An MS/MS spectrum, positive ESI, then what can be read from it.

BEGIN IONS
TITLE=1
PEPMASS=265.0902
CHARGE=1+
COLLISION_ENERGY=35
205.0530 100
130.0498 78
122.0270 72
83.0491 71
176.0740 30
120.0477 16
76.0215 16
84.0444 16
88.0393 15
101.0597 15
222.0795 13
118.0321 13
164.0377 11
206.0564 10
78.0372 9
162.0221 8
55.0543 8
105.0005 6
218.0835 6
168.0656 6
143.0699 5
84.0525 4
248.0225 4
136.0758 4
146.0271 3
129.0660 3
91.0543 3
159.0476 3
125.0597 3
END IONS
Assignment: By mass alone: 130.0498 C5H8NO3+, 101.0597 C5H9O2+, 88.0393 C3H6NO2+, 84.0444 C4H6NO+, 83.0491 C5H7O+. Formula: undetermined. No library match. RT = 2.9 min

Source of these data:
Acquired on: Thermo Orbitrap Exploris 480
Preparation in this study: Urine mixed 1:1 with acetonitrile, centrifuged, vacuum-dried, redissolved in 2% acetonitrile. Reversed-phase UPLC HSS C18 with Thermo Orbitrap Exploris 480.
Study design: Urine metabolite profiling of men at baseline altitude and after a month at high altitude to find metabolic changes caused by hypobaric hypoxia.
Sample: run type: pooled QC; chromatography: Reversed phase; ACQUITY UPLC HSS C18 (100 x 2.1mm,1.8um); material: Urine
Dataset: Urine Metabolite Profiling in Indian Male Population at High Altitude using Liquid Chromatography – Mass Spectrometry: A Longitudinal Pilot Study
